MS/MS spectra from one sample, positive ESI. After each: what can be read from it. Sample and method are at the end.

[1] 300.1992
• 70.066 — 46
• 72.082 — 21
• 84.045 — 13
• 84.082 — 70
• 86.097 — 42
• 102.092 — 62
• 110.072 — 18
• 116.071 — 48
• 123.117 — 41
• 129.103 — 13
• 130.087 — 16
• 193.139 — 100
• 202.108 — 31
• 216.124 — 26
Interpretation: By mass alone: 123.117 C9H15+, 116.071 C5H10NO2+, 102.092 C5H12NO+, 86.097 C5H12N+, 84.082 C5H10N+, 84.045 C4H6NO+, 72.082 C4H10N+, 70.066 C4H8N+. No formula scored well. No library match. Observed at 518 s.

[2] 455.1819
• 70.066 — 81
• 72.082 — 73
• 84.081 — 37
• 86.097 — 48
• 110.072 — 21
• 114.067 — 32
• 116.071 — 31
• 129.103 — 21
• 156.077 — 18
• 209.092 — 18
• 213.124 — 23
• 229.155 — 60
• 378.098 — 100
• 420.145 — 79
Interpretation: Losses from the precursor: H2O + NH3 to 420.145. By mass alone: 156.077 C6H10N3O2+, 116.071 C5H10NO2+, 114.067 C4H8N3O+, 110.072 C5H8N3+, 86.097 C5H12N+, 84.081 C5H10N+, 72.082 C4H10N+, 70.066 C4H8N+. No formula scored well. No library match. Observed at 524 s.

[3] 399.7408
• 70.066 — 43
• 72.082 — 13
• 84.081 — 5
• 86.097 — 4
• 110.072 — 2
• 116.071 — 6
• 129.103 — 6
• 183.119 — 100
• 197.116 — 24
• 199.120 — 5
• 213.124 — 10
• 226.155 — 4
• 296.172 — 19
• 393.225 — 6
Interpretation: By mass alone: 116.071 C5H10NO2+, 84.081 C5H10N+, 72.082 C4H10N+, 70.066 C4H8N+. No formula scored well. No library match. Observed at 518 s.

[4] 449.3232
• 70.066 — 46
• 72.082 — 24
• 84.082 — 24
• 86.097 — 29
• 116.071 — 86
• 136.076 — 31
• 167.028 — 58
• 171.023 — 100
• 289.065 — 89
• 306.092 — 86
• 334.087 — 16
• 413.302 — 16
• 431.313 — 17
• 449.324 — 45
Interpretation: Losses from the precursor: H2O to 431.313, 2 H2O to 413.302. By mass alone: 116.071 C5H10NO2+, 86.097 C5H12N+, 84.082 C5H10N+, 72.082 C4H10N+, 70.066 C4H8N+. No formula scored well. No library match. Observed at 518 s.

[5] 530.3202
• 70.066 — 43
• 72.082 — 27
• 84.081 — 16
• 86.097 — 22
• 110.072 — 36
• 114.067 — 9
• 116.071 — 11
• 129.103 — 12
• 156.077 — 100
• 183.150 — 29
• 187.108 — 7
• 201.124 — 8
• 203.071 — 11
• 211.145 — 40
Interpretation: C24H44N5O8+; most likely C24H43N5O8 as [M+H]+. No structure assigned. This scan alone may not settle the call. (p = 0.85). Observed at 524 s.
Fragment ions: 211.145 C11H19N2O2+; 203.071 C12H11O3+; 201.124 C9H17N2O3+; 187.108 C8H15N2O3+; 183.150 C10H19N2O+; 156.077 C6H10N3O2+; 129.103 C6H13N2O+; 116.071 C5H10NO2+; 114.067 C4H8N3O+; 110.072 C5H8N3+; 86.097 C5H12N+; 84.081 C5H10N+; 72.082 C4H10N+; 70.066 C4H8N+

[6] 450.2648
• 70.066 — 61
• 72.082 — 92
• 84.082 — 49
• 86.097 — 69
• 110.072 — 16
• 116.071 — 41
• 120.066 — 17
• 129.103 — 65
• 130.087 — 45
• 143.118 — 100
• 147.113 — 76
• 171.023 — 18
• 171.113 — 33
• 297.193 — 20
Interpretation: By mass alone: 147.113 C6H15N2O2+, 120.066 C4H10NO3+, 116.071 C5H10NO2+, 110.072 C5H8N3+, 86.097 C5H12N+, 84.082 C5H10N+, 72.082 C4H10N+, 70.066 C4H8N+. No formula scored well. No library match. Observed at 520 s.

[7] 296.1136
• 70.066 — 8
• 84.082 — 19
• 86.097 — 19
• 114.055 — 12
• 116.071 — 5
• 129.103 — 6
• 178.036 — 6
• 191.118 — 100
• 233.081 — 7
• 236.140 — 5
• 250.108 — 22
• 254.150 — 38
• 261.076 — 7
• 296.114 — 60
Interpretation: C14H18NO6+; most likely C14H17NO6 as [M+H]+. No structure assigned. Observed at 524 s.

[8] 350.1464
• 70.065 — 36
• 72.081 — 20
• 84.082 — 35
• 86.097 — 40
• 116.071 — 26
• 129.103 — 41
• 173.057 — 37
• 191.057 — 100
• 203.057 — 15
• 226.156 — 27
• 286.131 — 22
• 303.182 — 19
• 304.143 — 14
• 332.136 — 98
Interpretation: C15H20N5O5+; most likely C15H19N5O5 as [M+H]+. No structure assigned. (p = 0.74). Observed at 518 s.
Fragment ions: 332.136 C15H18N5O4+ (H2O lost); 304.143 C14H18N5O3+ (CH2O2 lost); 286.131 C14H16N5O2+ (CH2O2 + H2O lost); 203.057 C9H7N4O2+ (C6H13NO3 lost); 191.057 C8H7N4O2+ (C7H13NO3 lost); 173.057 C6H9N2O4+ (C9H11N3O lost); 129.103 C6H13N2O+; 116.071 C5H10NO2+; 86.097 C5H12N+; 84.082 C5H10N+; 72.081 C4H10N+; 70.065 C4H8N+

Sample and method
Organism or sample type: Mus musculus
Mass spectrometer: Q-Exactive
Study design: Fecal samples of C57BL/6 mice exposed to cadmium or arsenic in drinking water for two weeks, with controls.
Sample: strain: C57BL/6; time: 2 weeks exposure; material: feces; medium: drinking water; method: nanoLC Q-Exactive positive DDA
Project: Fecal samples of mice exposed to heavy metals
